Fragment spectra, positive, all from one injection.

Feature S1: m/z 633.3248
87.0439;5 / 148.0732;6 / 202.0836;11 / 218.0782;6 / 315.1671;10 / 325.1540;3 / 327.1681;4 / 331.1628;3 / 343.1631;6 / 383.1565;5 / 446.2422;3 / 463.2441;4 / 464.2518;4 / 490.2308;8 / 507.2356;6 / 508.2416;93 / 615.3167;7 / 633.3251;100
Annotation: Likely formula C33H46N4O7 ([M+Na]+, ion C33H46N4NaO7+). Likely class: Tetrapyrroles and derivatives. Another ion of the same compound would help confirm this. (p = 0.87). It comes off at 11.0 min.
Peak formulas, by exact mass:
- 87.0439 C4H7O2+
- 148.0732 C7H11NNaO+
- 202.0836 C10H13NNaO2+
- 218.0782 C10H13NNaO3+
- 327.1681 C17H24N2NaO3+
- 343.1631 C17H24N2NaO4+
- 464.2518 C25H35N3NaO4+
- 490.2308 C26H33N3NaO5+
- 508.2416 C26H35N3NaO6+
- 615.3167 C33H44N4NaO6+ loss of H2O
- 633.3251 C33H46N4NaO7+ (precursor)

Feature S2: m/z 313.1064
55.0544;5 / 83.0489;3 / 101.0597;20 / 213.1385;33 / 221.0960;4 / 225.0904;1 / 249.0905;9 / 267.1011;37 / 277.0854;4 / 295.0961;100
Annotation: Likely formula C18H16O5 ([M+H]+, ion C18H17O5+). (p = 0.85). It comes off at 11.0 min.
Peak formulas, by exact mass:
- 55.0544 C4H7+
- 101.0597 C5H9O2+
- 249.0905 C17H13O2+ loss of CH2O2 + H2O
- 267.1011 C17H15O3+ loss of CH2O2
- 277.0854 C18H13O3+ loss of 2 H2O
- 295.0961 C18H15O4+ loss of H2O

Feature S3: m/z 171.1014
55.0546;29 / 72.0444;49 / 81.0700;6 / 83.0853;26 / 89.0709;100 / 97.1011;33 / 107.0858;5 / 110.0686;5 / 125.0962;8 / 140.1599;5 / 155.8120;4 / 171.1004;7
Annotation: The ion is C9H15O3+. It comes off at 11.0 min.

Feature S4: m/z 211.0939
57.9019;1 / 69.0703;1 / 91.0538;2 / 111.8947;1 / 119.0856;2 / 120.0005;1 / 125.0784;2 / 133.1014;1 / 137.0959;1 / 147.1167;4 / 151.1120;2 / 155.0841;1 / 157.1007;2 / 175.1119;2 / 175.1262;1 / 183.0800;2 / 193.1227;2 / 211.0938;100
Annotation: Tentative composition C9H16NaO4+. A better scan would help confirm this. It comes off at 11.0 min.

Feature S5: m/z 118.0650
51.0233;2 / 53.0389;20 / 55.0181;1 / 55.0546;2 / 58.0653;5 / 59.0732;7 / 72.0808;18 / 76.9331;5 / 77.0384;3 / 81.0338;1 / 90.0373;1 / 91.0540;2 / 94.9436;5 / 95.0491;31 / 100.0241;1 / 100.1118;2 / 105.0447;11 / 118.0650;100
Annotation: The ion is C8H8N+. It comes off at 11.0 min.

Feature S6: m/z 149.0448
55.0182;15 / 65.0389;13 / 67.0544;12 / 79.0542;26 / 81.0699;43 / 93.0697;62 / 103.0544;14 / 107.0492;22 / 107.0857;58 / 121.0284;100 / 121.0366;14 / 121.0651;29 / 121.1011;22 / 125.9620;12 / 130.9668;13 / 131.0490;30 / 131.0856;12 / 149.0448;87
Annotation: Fragments with one fitting formula: 79.0542 C6H7+, 55.0182 C3H3O+. It comes off at 11.0 min.

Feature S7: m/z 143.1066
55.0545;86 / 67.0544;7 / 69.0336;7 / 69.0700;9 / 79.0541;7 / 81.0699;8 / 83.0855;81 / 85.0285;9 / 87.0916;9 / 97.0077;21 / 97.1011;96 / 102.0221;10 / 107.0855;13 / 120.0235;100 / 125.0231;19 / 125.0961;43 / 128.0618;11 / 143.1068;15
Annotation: Likely formula C8H14O2 ([M+H]+, ion C8H15O2+). (p = 0.73). It comes off at 11.1 min.
Peak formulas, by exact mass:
- 55.0545 C4H7+ loss of C4H8O2
- 67.0544 C5H7+ loss of C3H8O2
- 69.0336 C4H5O+ loss of C4H10O
- 69.0700 C5H9+ loss of C3H6O2
- 79.0541 C6H7+ loss of C2H8O2
- 81.0699 C6H9+ loss of C2H6O2
- 83.0855 C6H11+ loss of C2H4O2
- 85.0285 C4H5O2+ loss of C4H10
- 97.1011 C7H13+ loss of CH2O2
- 107.0855 C8H11+ loss of 2 H2O
- 125.0961 C8H13O+ loss of H2O
- 143.1068 C8H15O2+ (precursor)
Possible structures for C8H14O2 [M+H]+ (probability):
- CCCC1CCCC(=O)O1, p=0.07
- gamma-Octanolactone, CCCCC1CCC(=O)O1, p=0.04
- other, p=0.89

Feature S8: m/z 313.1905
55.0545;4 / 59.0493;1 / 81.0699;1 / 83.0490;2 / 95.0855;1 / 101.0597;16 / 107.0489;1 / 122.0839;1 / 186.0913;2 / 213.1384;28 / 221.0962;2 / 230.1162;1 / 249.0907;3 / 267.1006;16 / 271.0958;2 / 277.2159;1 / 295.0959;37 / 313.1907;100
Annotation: Fragments with one fitting formula: 101.0597 C5H9O2+, 83.0490 C5H7O+, 55.0545 C4H7+. It comes off at 11.1 min.

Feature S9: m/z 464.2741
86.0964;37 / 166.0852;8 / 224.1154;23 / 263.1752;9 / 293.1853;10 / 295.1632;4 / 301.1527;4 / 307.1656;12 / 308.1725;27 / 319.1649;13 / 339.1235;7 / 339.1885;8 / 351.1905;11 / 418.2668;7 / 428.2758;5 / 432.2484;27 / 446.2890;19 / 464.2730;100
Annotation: Likely formula C24H37N3O6 ([M+H]+, ion C24H38N3O6+). (p = 0.77). It comes off at 11.1 min.
Peak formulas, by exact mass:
- 86.0964 C5H12N+
- 224.1154 C11H16N2O3+•
- 263.1752 C15H23N2O2+
- 293.1853 C16H25N2O3+
- 301.1527 C14H23NO6+•
- 307.1656 C16H23N2O4+
- 308.1725 C16H24N2O4+•
- 319.1649 C17H23N2O4+
- 351.1905 C18H27N2O5+
- 432.2484 C23H34N3O5+ loss of CH4O
- 464.2730 C24H38N3O6+ (precursor)

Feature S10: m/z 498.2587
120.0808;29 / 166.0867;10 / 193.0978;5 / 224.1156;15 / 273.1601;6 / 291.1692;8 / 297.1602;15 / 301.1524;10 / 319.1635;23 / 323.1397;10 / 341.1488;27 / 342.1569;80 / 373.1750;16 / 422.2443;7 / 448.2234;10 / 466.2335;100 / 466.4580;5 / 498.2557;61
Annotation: Ranked ion formulas (unconfirmed): C27H36N3O6+ (83% of fragment height). Precursor loses CH4O to 466.2335. Fragments with one fitting formula: 166.0867 C9H12NO2+, 120.0808 C8H10N+. It comes off at 11.2 min.

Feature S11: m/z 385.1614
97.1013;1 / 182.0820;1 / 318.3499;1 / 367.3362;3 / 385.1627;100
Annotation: Tentative composition C20H26NaO6+. Another ion of the same compound would help confirm this. It comes off at 11.2 min.

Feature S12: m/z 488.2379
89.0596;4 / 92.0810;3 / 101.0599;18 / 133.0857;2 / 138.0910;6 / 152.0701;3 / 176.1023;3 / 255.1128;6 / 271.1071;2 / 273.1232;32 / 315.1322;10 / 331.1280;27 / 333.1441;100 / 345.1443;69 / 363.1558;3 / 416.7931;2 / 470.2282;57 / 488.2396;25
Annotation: Ranked ion formulas (unconfirmed): C25H34N3O7+ (89% of fragment height). If right, neutral C25H33N3O7, [M+H]+. Assuming C25H34N3O7+: assigned ions: 470.2282 C25H32N3O6+, 345.1443 C18H21N2O5+, 333.1441 C17H21N2O5+, 331.1280 C17H19N2O5+, 273.1232 C15H17N2O3+, 255.1128 C15H15N2O2+, 138.0910 C8H12NO+, 101.0599 C5H9O2+. Precursor loses H2O to 470.2282. It comes off at 11.2 min.

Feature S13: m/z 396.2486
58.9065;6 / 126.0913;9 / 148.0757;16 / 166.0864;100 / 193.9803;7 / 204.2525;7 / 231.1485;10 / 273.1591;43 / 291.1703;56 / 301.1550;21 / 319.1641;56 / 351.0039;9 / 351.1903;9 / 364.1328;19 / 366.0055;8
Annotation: Ranked ion formulas (unconfirmed): C20H34N3O5+ (64% of fragment height). If right, neutral C20H33N3O5, [M+H]+. Assuming C20H34N3O5+: fragments: 351.1903 C18H27N2O5+, 319.1641 C17H23N2O4+, 301.1550 C17H21N2O3+, 291.1703 C16H23N2O3+, 231.1485 C14H19N2O+, 166.0864 C9H12NO2+, 148.0757 C9H10NO+, 126.0913 C7H12NO+. It comes off at 11.2 min.

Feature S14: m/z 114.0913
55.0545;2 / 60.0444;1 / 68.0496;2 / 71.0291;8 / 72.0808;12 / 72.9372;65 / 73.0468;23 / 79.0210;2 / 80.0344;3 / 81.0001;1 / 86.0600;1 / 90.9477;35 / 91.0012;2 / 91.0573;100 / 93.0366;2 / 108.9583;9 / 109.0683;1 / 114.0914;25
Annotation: The ion is C6H12NO+. Another ion of the same compound would help confirm this. Much of the strong signal is not assigned to this ion. It comes off at 11.3 min.

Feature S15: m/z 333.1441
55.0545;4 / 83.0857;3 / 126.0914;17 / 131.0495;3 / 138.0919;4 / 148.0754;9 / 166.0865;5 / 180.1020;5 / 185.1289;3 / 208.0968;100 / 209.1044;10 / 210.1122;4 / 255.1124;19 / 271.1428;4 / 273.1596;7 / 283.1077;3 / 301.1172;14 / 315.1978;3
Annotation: The ion is C17H21N2O5+. A better scan would help confirm this. (p = 0.91). It comes off at 11.3 min.
Peak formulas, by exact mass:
- 126.0914 C7H12NO+
- 148.0754 C9H10NO+
- 166.0865 C9H12NO2+
- 180.1020 C10H14NO2+
- 208.0968 C11H14NO3+
- 209.1044 C11H15NO3+•
- 255.1124 C15H15N2O2+ loss of C2H6O3
- 301.1172 C16H17N2O4+ loss of CH4O

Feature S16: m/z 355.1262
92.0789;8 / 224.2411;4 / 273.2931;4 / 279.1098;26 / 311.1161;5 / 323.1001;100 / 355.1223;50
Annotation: Ranked ion formulas (unconfirmed): C17H20N2NaO5+ (63% of fragment height). Precursor loses CH4O to 323.1001. It comes off at 11.3 min.

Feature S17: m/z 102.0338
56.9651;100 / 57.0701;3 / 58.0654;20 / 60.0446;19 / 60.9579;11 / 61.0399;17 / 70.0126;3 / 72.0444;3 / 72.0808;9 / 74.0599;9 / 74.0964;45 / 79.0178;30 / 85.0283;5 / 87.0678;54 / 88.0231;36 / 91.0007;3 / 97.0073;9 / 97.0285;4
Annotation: Not annotated. It comes off at 11.3 min.

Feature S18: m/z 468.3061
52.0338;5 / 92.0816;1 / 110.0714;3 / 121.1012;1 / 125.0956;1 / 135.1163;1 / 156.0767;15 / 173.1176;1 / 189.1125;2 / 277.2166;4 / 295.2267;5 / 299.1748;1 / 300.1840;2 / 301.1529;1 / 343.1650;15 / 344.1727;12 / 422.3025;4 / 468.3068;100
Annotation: Tentative composition C24H42N3O6+. It comes off at 11.3 min.

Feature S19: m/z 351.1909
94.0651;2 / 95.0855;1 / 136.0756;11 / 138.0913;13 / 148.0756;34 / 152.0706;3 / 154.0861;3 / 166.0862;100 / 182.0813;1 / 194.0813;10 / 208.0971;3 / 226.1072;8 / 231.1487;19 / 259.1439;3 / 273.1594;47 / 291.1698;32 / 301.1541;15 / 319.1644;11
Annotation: Tentative composition C18H27N2O5+. (p = 0.64). It comes off at 11.3 min.
Peak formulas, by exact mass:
- 136.0756 C8H10NO+
- 138.0913 C8H12NO+
- 148.0756 C9H10NO+
- 166.0862 C9H12NO2+
- 194.0813 C10H12NO3+
- 226.1072 C11H16NO4+
- 231.1487 C14H19N2O+
- 273.1594 C16H21N2O2+ loss of C2H6O3
- 291.1698 C16H23N2O3+ loss of C2H4O2
- 301.1541 C17H21N2O3+ loss of CH6O2
- 319.1644 C17H23N2O4+ loss of CH4O

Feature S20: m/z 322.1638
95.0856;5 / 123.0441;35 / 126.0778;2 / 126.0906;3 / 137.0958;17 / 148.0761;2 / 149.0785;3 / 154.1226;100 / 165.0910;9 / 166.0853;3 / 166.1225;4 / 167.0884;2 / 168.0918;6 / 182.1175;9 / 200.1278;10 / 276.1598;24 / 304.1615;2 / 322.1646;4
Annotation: Ranked ion formulas (unconfirmed): C17H24NO5+ (75% of fragment height). If right, neutral C17H23NO5, [M+H]+. Assuming C17H24NO5+: fragment formulas: 276.1598 C16H22NO3+, 200.1278 C10H18NO3+, 182.1175 C10H16NO2+, 165.0910 C10H13O2+, 154.1226 C9H16NO+, 137.0958 C9H13O+, 123.0441 C7H7O2+, 95.0856 C7H11+. It comes off at 11.3 min.

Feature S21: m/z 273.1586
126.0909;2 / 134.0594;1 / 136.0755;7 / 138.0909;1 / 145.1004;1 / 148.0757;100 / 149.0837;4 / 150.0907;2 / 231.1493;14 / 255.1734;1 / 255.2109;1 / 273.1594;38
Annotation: Tentative composition C16H21N2O2+. Another ion of the same compound would help confirm this. (p = 0.55). It comes off at 11.3 min.
Peak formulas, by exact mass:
- 136.0755 C8H10NO+
- 148.0757 C9H10NO+
- 231.1493 C14H19N2O+ loss of C2H2O
- 273.1594 C16H21N2O2+ (precursor)

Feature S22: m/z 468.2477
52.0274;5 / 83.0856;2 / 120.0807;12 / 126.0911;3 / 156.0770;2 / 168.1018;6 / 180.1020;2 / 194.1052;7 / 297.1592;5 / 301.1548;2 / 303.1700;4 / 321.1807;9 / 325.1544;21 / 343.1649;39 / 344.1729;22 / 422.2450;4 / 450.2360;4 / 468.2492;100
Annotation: Ranked ion formulas (unconfirmed): C26H34N3O5+ (89% of fragment height). Fragments with one fitting formula: 126.0911 C7H12NO+, 120.0807 C8H10N+. It comes off at 11.4 min.

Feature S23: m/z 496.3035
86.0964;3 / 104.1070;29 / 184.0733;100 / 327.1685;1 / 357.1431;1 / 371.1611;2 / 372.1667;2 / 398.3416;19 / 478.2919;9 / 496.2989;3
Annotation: Probably PC 15:0, C23H46NO8P, as [M+H]+. A better scan would help confirm this. (p = 0.83). It comes off at 11.4 min.
Peak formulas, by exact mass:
- 104.1070 C5H14NO+
- 184.0733 C5H15NO4P+
- 478.2919 C23H45NO7P+ loss of H2O
- 496.2989 C23H47NO8P+ (precursor)

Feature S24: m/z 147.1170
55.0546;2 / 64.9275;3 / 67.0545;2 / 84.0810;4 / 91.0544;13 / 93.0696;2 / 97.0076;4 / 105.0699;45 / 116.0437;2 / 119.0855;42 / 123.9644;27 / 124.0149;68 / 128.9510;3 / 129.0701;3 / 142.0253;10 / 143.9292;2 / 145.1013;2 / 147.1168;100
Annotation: The ion is C11H15+. A better scan would help confirm this. It comes off at 11.4 min.

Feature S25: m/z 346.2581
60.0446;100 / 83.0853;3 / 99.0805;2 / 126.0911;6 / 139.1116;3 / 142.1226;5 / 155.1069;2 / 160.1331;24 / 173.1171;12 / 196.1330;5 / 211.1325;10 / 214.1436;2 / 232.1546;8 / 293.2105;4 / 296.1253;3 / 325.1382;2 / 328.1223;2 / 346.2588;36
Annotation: Ranked ion formulas (unconfirmed): C18H36NO5+ (72% of fragment height). Assuming C18H36NO5+: main product ions: 293.2105 C18H29O3+, 232.1546 C11H22NO4+, 173.1171 C9H17O3+, 160.1331 C8H18NO2+, 142.1226 C8H16NO+, 126.0911 C7H12NO+, 60.0446 C2H6NO+. It comes off at 11.4 min.

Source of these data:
Source: Homo sapiens
Treatment: vegan diet
Method: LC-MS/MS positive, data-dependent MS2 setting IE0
Extract: wet
Material: stool
Data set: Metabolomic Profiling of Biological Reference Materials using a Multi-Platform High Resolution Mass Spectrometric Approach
Tags: Metabolomics, Biofluid
